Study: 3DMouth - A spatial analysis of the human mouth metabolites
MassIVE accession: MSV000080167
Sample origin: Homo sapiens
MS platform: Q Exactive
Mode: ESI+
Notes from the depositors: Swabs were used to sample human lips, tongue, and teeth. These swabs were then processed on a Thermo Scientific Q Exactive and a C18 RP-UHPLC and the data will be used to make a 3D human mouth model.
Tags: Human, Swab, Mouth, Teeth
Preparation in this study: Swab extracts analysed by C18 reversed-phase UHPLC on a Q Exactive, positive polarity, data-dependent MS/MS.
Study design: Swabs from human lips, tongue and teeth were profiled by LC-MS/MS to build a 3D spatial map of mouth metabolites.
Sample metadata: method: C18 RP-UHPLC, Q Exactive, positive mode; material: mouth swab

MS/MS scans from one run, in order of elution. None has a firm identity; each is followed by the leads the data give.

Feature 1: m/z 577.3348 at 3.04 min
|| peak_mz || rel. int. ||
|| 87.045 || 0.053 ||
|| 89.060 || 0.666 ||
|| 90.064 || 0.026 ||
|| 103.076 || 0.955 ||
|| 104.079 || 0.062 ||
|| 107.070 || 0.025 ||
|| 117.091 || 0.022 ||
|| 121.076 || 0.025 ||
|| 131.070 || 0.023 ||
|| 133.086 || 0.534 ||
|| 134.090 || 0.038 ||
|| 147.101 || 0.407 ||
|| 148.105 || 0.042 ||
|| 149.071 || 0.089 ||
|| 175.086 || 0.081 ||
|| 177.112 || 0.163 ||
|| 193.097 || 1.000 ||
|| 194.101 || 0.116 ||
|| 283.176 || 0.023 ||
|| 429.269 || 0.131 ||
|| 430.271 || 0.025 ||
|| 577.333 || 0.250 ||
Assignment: Small ions: 89.060 C4H9O2+, 87.045 C4H7O2+.

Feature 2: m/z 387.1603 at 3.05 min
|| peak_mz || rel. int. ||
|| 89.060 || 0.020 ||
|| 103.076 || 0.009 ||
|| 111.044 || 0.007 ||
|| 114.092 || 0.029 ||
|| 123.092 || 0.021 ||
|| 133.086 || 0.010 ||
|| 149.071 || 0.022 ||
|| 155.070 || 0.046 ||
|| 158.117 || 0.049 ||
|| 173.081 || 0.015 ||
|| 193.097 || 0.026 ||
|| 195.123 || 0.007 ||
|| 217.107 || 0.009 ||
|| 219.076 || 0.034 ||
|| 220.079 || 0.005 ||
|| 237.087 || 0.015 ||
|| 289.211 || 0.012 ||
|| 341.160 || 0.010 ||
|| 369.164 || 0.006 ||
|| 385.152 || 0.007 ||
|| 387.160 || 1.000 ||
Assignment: Ranked ion formulas (unconfirmed): C17H27N2O6S+ 0.08. Small ions: 89.060 C4H9O2+.

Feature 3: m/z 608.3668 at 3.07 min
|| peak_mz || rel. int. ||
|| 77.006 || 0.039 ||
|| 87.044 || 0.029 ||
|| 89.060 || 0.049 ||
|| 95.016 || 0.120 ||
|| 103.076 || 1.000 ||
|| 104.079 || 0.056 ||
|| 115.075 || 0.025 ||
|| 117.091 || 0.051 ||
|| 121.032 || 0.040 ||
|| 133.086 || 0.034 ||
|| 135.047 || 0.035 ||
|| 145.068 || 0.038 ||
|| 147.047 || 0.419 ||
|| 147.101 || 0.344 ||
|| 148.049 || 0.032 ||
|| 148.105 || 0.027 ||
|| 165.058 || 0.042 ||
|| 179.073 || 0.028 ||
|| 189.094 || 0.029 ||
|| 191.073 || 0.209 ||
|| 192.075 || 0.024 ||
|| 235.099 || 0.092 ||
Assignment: Tentative composition C26H58NO12S+.
Assigned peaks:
89.060: C4H9O2+
95.016: C2H7O2S+
103.076: C5H11O2+
117.091: C6H13O2+
121.032: C4H9O2S+
147.047: C6H11O2S+
147.101: C7H15O3+
165.058: C6H13O3S+
191.073: C8H15O3S+
